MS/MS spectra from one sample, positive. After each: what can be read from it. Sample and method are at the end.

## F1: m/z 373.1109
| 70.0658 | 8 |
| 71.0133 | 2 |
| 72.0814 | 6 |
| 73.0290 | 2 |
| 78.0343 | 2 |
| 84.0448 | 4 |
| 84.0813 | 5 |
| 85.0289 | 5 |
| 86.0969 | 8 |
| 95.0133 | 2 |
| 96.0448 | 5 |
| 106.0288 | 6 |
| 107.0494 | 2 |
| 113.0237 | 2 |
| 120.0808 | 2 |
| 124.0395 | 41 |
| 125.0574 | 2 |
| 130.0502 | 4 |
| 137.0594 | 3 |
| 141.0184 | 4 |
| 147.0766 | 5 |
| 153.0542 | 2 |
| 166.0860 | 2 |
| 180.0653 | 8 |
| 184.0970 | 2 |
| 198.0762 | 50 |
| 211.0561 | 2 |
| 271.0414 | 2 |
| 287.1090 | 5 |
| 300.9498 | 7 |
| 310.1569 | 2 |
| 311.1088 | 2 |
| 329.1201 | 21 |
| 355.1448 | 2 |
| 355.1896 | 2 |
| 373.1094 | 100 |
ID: By mass alone: 147.0766 C5H11N2O3+, 130.0502 C5H8NO3+, 124.0395 C6H6NO2+, 96.0448 C5H6NO+, 86.0969 C5H12N+, 85.0289 C4H5O2+, 84.0813 C5H10N+, 84.0448 C4H6NO+, 73.0290 C3H5O2+, 72.0814 C4H10N+, 70.0658 C4H8N+. Commonly read as 86.0969 (leucine or isoleucine immonium), 70.0658 (proline immonium), though other structures fit. RT = 5.1 min Collision energy 40.

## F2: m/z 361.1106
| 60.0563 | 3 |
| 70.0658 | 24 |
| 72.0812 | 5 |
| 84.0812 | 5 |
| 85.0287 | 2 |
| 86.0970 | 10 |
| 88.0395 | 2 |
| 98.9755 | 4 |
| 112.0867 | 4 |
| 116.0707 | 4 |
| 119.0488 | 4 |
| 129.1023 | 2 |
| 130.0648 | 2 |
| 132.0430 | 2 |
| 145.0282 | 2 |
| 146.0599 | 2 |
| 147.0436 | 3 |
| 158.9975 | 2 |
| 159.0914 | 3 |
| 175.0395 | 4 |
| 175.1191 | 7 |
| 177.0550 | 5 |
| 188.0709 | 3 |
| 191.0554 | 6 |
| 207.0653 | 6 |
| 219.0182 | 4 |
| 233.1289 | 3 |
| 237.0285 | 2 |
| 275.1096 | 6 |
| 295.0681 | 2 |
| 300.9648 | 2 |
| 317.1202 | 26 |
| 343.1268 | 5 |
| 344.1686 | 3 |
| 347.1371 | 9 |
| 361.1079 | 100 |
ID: By mass alone: 159.0914 C10H11N2+, 130.0648 C9H8N+, 116.0707 C5H10NO2+, 112.0867 C5H10N3+, 88.0395 C3H6NO2+, 86.0970 C5H12N+, 85.0287 C4H5O2+, 84.0812 C5H10N+, 72.0812 C4H10N+, 70.0658 C4H8N+. Commonly read as 86.0970 (leucine or isoleucine immonium), 84.0812 (lysine or pipecolate immonium), 70.0658 (proline immonium), though other structures fit. Formula candidates: C11H17N6O8+, score 0.08. RT = 5.1 min Collision energy 40.

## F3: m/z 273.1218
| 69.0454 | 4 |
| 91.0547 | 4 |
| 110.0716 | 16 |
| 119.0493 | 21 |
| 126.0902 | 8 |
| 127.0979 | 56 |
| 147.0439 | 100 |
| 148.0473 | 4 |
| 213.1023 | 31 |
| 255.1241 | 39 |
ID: Ion formula probably C13H18N2NaO3+. A better scan would help confirm this. The spectrum may be mixed. RT = 5.1 min Collision energy 40.
Assigned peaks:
- 69.0454 = C3H5N2+
- 91.0547 = C7H7+
- 119.0493 = C8H7O+
- 126.0902 = C5H13NNaO+
- 147.0439 = C9H7O2+
- 213.1023 = C13H13N2O+

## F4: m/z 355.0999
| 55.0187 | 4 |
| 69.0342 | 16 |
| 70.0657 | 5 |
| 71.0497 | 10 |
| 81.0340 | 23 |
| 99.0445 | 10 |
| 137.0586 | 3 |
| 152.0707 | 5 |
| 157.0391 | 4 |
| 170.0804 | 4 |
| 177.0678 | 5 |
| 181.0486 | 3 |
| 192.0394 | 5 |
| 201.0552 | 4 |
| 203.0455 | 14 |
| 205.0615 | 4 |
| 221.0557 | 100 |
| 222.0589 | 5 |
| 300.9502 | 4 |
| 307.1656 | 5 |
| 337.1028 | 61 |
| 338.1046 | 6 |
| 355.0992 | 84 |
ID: Composition C14H20NaO9+; not identified further. A better scan would help confirm this. The spectrum may be mixed. RT = 5.1 min Collision energy 40.

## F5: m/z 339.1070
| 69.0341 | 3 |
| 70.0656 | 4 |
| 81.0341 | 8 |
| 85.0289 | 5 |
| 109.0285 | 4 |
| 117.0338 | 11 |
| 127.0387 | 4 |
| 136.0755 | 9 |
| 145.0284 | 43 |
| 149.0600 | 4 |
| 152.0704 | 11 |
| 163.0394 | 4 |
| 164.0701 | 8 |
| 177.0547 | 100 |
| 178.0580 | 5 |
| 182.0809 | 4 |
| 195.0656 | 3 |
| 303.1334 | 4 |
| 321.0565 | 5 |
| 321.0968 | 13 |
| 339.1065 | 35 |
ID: [M+H-H2O]+ of C16H20O9; a weak lead is HY-N2723, COc1cc(C=CC(=O)OCC2OC(O)C(O)C(O)C2O)ccc1O or something close to it. RT = 5.1 min Collision energy 40.
Assigned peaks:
- 81.0341 = C5H5O+
- 85.0289 = C4H5O2+
- 109.0285 = C6H5O2+
- 117.0338 = C8H5O+
- 127.0387 = C6H7O3+
- 145.0284 = C9H5O2+
- 149.0600 = C9H9O2+
- 163.0394 = C9H7O3+
- 177.0547 = C10H9O3+
- 321.0968 = C16H17O7+
- 339.1065 = C16H19O8+ (precursor)
Ranked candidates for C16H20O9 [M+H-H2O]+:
- HY-N2723, COc1cc(C=CC(=O)OCC2OC(O)C(O)C(O)C2O)ccc1O, p=0.19
- Feruloyl Hexoside, COc1cc(C=CC(=O)OC2OC(CO)C(O)C(O)C2O)ccc1O, p=0.14
- something else, p=0.67

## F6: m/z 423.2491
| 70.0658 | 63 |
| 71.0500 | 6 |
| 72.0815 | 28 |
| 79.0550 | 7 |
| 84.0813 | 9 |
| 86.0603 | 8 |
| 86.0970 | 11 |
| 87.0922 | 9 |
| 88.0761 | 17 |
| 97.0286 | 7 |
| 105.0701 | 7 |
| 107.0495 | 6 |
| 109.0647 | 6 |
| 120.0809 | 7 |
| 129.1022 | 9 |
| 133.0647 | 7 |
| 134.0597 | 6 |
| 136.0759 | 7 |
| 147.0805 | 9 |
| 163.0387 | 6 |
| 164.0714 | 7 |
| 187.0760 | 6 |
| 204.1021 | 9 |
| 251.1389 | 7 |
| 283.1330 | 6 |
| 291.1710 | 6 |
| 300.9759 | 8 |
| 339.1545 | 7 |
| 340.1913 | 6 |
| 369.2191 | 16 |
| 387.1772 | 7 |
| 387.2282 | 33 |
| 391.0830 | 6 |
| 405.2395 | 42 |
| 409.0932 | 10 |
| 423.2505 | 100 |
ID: Precursor loses H2O to 405.2395, 2 H2O to 387.2282, 3 H2O to 369.2191. Formula candidates: C22H35N2O6+, score 0.89. If right, neutral C22H34N2O6, [M+H]+. If C22H35N2O6+: assigned ions: 405.2395 C22H33N2O5+, 387.2282 C22H31N2O4+, 369.2191 C22H29N2O3+, 340.1913 C21H26NO3+, 339.1545 C16H23N2O6+, 291.1710 C16H23N2O3+, 251.1389 C13H19N2O3+, 204.1021 C12H14NO2+, 187.0760 C12H11O2+, 164.0714 C9H10NO2+, 163.0387 C9H7O3+, 147.0805 C10H11O+, 136.0759 C8H10NO+, 134.0597 C8H8NO+, 133.0647 C9H9O+, 129.1022 C6H13N2O+, 120.0809 C8H10N+, 109.0647 C7H9O+, 107.0495 C7H7O+, 105.0701 C8H9+, 97.0286 C5H5O2+, 88.0761 C4H10NO+, 87.0922 C4H11N2+, 86.0970 C5H12N+, 86.0603 C4H8NO+, 84.0813 C5H10N+, 79.0550 C6H7+, 72.0815 C4H10N+, 71.0500 C4H7O+, 70.0658 C4H8N+. RT = 5.1 min Collision energy 40.

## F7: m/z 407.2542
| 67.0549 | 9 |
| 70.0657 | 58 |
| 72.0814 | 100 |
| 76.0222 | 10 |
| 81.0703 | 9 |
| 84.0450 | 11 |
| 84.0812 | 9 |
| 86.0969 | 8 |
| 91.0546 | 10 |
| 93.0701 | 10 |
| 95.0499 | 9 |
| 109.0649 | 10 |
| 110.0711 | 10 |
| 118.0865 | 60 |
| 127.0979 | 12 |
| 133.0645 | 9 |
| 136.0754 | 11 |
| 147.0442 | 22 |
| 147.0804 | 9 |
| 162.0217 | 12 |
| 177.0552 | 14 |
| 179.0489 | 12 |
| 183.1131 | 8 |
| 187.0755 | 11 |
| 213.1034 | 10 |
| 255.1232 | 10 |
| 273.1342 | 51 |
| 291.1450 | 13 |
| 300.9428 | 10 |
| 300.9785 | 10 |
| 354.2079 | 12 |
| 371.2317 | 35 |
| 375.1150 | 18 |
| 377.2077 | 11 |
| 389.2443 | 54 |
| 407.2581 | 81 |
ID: Precursor loses H2O to 389.2443. By mass alone: 127.0979 C5H11N4+, 118.0865 C5H12NO2+, 110.0711 C5H8N3+, 95.0499 C6H7O+, 93.0701 C7H9+, 91.0546 C7H7+, 86.0969 C5H12N+, 84.0812 C5H10N+, 84.0450 C4H6NO+, 81.0703 C6H9+, 72.0814 C4H10N+, 70.0657 C4H8N+, 67.0549 C5H7+. Commonly read as 70.0657 (proline immonium), though other structures fit. The spectrum may be mixed. RT = 5.1 min Collision energy 40.

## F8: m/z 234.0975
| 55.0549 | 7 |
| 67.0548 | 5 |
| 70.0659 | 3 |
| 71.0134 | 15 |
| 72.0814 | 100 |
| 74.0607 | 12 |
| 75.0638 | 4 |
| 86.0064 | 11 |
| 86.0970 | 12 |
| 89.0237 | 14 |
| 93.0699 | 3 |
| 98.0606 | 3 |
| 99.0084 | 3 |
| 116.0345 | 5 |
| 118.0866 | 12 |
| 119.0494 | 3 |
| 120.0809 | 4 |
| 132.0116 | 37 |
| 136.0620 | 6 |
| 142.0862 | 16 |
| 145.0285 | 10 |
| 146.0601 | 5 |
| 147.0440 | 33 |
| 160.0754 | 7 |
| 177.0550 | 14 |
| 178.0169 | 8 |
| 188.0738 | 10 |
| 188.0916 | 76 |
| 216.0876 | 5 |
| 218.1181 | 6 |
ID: [M+H]+ of C9H15NO6; a weak lead is CC(C)C(NC(=O)CC(O)C(=O)O)C(=O)O or something close to it. RT = 5.1 min Collision energy 40.
Assigned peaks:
- 55.0549 = C4H7+
- 67.0548 = C5H7+
- 71.0134 = C3H3O2+
- 72.0814 = C4H10N+
- 74.0607 = C3H8NO+
- 86.0970 = C5H12N+
- 89.0237 = C3H5O3+
- 116.0345 = C4H6NO3+
- 118.0866 = C5H12NO2+
- 120.0809 = C8H10N+
- 142.0862 = C7H12NO2+
- 145.0285 = C9H5O2+
- 188.0916 = C8H14NO4+
- 216.0876 = C9H14NO5+
Ranked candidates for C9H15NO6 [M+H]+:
- CC(C)C(NC(=O)CC(O)C(=O)O)C(=O)O, p=0.45
- CC(C)C(NC(=O)C(O)CC(=O)O)C(=O)O, p=0.26
- something else, p=0.29

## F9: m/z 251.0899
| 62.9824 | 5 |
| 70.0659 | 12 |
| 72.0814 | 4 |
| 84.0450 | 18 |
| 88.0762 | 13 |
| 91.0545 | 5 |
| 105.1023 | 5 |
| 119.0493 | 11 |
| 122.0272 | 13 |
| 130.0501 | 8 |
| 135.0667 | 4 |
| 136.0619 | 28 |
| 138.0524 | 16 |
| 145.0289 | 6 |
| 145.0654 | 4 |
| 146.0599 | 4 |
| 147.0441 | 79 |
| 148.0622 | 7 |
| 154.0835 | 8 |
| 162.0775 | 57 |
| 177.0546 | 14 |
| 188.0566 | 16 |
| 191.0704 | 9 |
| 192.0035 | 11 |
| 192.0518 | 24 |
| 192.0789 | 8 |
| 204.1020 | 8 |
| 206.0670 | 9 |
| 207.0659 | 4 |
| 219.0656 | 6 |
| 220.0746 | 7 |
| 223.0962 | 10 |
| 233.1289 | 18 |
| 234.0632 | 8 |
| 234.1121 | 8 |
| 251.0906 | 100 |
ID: By mass alone: 148.0622 C6H6N5+, 130.0501 C5H8NO3+, 105.1023 C4H13N2O+, 91.0545 C7H7+, 88.0762 C4H10NO+, 84.0450 C4H6NO+, 72.0814 C4H10N+, 70.0659 C4H8N+. Commonly read as 84.0450 (glutamate or glutamine fragment), 70.0659 (proline immonium), though other structures fit. The spectrum may be mixed. RT = 5.1 min Collision energy 40.

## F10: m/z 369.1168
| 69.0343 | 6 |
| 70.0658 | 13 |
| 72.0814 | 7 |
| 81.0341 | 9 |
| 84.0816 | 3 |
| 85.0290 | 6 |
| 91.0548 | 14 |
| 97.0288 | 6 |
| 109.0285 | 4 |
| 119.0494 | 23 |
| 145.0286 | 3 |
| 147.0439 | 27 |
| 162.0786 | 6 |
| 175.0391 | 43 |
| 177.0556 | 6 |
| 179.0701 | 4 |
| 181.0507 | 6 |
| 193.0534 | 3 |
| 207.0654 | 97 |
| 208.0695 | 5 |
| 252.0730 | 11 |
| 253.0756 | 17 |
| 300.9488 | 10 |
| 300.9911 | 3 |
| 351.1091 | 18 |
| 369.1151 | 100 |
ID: Precursor loses C6H10O5 to 207.0654. By mass alone: 97.0288 C5H5O2+, 91.0548 C7H7+, 85.0290 C4H5O2+, 81.0341 C5H5O+, 72.0814 C4H10N+, 70.0658 C4H8N+, 69.0343 C4H5O+. Commonly read as 91.0548 (benzyl or tropylium), though other structures fit. RT = 5.1 min Collision energy 40.

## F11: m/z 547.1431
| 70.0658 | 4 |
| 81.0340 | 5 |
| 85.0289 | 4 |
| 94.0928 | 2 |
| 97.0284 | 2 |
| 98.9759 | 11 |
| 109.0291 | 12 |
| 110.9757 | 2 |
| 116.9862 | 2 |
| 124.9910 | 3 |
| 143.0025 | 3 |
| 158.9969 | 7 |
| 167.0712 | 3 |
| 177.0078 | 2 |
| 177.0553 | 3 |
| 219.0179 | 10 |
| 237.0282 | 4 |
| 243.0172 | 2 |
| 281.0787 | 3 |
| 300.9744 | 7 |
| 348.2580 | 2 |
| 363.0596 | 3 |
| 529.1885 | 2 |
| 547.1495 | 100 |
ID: By mass alone: 167.0712 C9H11O3+, 109.0291 C6H5O2+, 85.0289 C4H5O2+, 81.0340 C5H5O+, 70.0658 C4H8N+. Commonly read as 70.0658 (proline immonium), though other structures fit. RT = 5.1 min Collision energy 40.

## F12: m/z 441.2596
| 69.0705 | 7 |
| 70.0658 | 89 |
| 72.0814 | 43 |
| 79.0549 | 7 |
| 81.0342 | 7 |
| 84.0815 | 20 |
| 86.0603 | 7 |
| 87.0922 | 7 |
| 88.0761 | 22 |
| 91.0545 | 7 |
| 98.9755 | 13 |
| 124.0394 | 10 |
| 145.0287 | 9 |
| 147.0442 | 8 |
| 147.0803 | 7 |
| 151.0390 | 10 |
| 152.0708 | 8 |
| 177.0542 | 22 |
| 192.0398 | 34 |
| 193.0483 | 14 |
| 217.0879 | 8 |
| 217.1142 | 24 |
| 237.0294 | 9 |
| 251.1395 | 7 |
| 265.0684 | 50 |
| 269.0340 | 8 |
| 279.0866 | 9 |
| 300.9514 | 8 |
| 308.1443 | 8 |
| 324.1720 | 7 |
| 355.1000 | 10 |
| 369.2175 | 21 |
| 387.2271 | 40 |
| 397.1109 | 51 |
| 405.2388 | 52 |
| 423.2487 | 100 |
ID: Precursor loses 2 H2O to 405.2388. By mass alone: 91.0545 C7H7+, 88.0761 C4H10NO+, 87.0922 C4H11N2+, 86.0603 C4H8NO+, 84.0815 C5H10N+, 81.0342 C5H5O+, 79.0549 C6H7+, 72.0814 C4H10N+, 70.0658 C4H8N+, 69.0705 C5H9+. Commonly read as 84.0815 (lysine or pipecolate immonium), 70.0658 (proline immonium), though other structures fit. The spectrum may be mixed. RT = 5.1 min Collision energy 40.

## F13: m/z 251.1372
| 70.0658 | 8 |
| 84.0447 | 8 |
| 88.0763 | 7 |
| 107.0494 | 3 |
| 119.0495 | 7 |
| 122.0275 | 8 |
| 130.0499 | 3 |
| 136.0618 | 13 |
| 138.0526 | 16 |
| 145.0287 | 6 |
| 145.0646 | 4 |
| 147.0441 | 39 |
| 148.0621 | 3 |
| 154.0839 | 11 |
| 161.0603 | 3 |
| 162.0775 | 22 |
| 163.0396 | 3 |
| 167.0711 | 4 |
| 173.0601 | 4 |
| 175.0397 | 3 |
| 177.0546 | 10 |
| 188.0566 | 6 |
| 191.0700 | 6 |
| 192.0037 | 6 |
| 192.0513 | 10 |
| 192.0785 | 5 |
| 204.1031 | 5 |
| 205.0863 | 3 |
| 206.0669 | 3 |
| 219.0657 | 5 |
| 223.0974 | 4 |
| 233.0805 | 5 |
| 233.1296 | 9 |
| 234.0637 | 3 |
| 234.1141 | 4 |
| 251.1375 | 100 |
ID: By mass alone: 148.0621 C6H6N5+, 130.0499 C5H8NO3+, 88.0763 C4H10NO+, 84.0447 C4H6NO+, 70.0658 C4H8N+. Commonly read as 84.0447 (glutamate or glutamine fragment), 70.0658 (proline immonium), though other structures fit. The spectrum may be mixed. RT = 5.2 min Collision energy 40.

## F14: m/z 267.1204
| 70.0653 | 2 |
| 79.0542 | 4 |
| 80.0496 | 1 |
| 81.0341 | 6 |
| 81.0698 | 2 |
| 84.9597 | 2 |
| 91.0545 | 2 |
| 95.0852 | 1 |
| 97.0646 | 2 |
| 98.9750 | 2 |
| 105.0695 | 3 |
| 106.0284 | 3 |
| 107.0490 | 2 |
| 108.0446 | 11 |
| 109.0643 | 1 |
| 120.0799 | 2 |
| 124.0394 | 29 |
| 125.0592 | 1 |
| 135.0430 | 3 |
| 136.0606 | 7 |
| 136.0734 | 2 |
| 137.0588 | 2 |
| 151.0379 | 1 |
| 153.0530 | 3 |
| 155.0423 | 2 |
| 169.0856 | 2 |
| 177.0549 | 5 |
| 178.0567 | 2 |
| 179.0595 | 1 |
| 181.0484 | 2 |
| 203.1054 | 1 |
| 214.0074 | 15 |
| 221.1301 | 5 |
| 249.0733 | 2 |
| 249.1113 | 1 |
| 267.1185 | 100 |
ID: By mass alone: 108.0446 C6H6NO+, 105.0695 C8H9+, 91.0545 C7H7+, 81.0698 C6H9+, 81.0341 C5H5O+, 80.0496 C5H6N+, 79.0542 C6H7+, 70.0653 C4H8N+. RT = 5.2 min Collision energy 40.

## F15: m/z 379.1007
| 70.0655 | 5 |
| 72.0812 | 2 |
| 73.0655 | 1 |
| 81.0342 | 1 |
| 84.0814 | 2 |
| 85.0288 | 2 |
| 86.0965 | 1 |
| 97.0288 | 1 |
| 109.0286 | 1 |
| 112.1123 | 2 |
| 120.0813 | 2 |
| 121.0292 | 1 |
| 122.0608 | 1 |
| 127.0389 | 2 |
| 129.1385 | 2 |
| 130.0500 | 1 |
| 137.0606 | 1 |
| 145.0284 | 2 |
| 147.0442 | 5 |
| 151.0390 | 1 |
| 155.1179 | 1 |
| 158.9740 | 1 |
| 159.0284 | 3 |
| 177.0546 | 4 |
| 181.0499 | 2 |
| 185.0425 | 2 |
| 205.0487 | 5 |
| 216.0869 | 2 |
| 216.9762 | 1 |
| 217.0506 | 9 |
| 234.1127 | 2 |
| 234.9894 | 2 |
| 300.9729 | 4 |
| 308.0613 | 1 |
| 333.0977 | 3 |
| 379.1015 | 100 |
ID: By mass alone: 137.0606 C8H9O2+, 130.0500 C5H8NO3+, 129.1385 C7H17N2+, 122.0608 C7H8NO+, 120.0813 C8H10N+, 112.1123 C7H14N+, 109.0286 C6H5O2+, 97.0288 C5H5O2+, 86.0965 C5H12N+, 85.0288 C4H5O2+, 84.0814 C5H10N+, 81.0342 C5H5O+, 73.0655 C4H9O+, 72.0812 C4H10N+, 70.0655 C4H8N+. Commonly read as 120.0813 (phenylalanine immonium), 84.0814 (lysine or pipecolate immonium), 70.0655 (proline immonium), though other structures fit. Formula candidates: C12H20N4O8P+, score 0.21. RT = 5.2 min Collision energy 40.

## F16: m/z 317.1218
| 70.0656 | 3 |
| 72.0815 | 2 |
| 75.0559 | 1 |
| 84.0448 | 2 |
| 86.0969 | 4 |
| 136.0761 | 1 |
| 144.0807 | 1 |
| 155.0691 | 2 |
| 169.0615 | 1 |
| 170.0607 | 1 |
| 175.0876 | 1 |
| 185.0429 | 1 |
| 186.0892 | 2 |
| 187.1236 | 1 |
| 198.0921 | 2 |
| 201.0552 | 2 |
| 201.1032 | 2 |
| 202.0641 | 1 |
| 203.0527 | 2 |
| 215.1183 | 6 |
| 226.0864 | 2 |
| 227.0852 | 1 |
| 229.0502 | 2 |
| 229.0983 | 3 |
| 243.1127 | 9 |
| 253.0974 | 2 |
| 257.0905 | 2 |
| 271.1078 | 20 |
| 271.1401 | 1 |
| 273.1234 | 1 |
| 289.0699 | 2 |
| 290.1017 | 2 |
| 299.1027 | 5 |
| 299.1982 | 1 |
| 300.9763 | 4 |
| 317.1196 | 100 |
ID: Precursor loses C6H10O5 to 155.0691. By mass alone: 169.0615 C7H9N2O3+, 136.0761 C8H10NO+, 86.0969 C5H12N+, 84.0448 C4H6NO+, 75.0559 C2H7N2O+, 72.0815 C4H10N+, 70.0656 C4H8N+. Commonly read as 86.0969 (leucine or isoleucine immonium), though other structures fit. RT = 5.2 min Collision energy 40.

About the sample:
Organism: Triticum aestivum
Mass spectrometer: Thermo Q Exactive HF-X Orbitrap
This injection: material: grain; extract: 80% methanol; method: positive polarity, C18; strain: Zhoumai 22; sample source: wheat grains; chromatography: Reversed phase; Thermo Hypersil GOLD C18 (100 x 2.1mm, 1.9um)
Project: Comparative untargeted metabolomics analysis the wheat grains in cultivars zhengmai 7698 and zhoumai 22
